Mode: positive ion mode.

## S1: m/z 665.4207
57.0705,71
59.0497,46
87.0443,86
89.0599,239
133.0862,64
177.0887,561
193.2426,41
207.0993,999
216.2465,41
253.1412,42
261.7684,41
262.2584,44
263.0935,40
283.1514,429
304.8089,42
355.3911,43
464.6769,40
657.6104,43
Fragments with one fitting formula: 133.0862 C6H13O3+, 89.0599 C4H9O2+, 87.0443 C4H7O2+, 57.0705 C4H9+. Possible markers: 89.0599 (polyethylene glycol unit). RT 10.8 min.

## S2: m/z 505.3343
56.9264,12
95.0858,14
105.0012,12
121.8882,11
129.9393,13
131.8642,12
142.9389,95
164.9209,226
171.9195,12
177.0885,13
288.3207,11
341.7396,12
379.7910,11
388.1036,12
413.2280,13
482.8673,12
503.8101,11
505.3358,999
Tentative composition C24H50NaO9+. Another ion of the same compound would help confirm this. RT 11.1 min.

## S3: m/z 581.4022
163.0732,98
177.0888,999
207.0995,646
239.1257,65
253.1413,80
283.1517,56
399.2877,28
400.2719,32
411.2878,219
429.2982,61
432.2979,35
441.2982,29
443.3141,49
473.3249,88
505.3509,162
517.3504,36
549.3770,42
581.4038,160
No confident match or formula. RT 10.8 min.

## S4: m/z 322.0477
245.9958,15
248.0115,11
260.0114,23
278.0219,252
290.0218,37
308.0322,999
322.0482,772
Candidate ion formulas, none certain: C14H13NO6P+ (100% of fragment height); C15H13ClNO5+ (100% of fragment height). RT 11.2 min.

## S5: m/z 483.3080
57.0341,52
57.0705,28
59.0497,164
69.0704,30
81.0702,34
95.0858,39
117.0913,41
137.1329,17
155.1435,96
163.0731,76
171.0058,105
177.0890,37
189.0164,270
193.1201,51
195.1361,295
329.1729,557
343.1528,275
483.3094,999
Candidate ion formulas, none certain: C28H44NaO5+ (100% of fragment height). Fragments with one fitting formula: 155.1435 C10H19O+, 117.0913 C6H13O2+, 95.0858 C7H11+, 81.0702 C6H9+, 69.0704 C5H9+, 59.0497 C3H7O+, 57.0705 C4H9+, 57.0341 C3H5O+. RT 10.6 min.

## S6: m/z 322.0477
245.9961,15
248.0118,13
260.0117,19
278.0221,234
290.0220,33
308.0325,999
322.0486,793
Candidate ion formulas, none certain: C14H13NO6P+ (100% of fragment height); C15H13ClNO5+ (100% of fragment height). RT 10.8 min.

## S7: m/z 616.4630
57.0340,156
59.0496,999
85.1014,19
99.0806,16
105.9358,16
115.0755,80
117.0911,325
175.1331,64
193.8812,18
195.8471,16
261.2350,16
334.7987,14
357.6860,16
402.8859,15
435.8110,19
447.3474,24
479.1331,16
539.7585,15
Tentatively PPG (10), CC(O)COC(C)COC(C)COC(C)COC(C)COC(C)COC(C)COC(C)COC(C)COC(C)CO (C30H62O11, [M+NH4]+). Likely class: Organooxygen compounds. RT 11.2 min.
Ranked candidates for C30H62O11 [M+NH4]+: PPG (10), CC(O)COC(C)COC(C)COC(C)COC(C)COC(C)COC(C)COC(C)COC(C)COC(C)CO, p=0.70; CC(O)COC(C)COC(C)COC(C)COC(C)COCC(C)OCC(C)OCC(C)OCC(C)OCC(C)O, p=0.06; none of these, p=0.24
Peak formulas, by exact mass: m/z 57.0340 C3H5O+; m/z 59.0496 C3H7O+; m/z 115.0755 C6H11O2+; m/z 117.0911 C6H13O2+; m/z 175.1331 C9H19O3+

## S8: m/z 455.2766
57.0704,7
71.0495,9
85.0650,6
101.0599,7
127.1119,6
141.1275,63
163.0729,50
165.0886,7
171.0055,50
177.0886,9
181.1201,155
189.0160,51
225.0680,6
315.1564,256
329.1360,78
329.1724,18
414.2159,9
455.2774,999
Ion C26H40NaO5+, likely [M+Na]+ of C26H40O5; structure open. Likely class: Benzene and substituted derivatives. RT 10.4 min.
Peak formulas, by exact mass: m/z 141.1275 C9H17O+; m/z 163.0729 C8H12NaO2+; m/z 181.1201 C9H18NaO2+; m/z 189.0160 C8H6NaO4+; m/z 315.1564 C17H24NaO4+; m/z 329.1360 C17H22NaO5+; m/z 329.1724 C18H26NaO4+; m/z 455.2774 C26H40NaO5+ precursor

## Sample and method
Organism or sample type: Methylobacter tundripaludum
MS platform: Q-Exactive
Study design: Non-targeted MS/MS screening of natural products from the methanotroph Methylobacter tundripaludum. Wild type, a knockout mutant and 15N-labelled cultures were analysed, along with chromatographic fractions for structure elucidation.
Preparation in this study: Q-Exactive LC-MS/MS with collision energy 15 or stepped; HPLC fractions of extract re-analysed.
Genotype: knockout
Dataset: Methylobacter Natural Product Discovery
Keywords: Natural Products, Mass spectrometry, MS/MS, Discovery
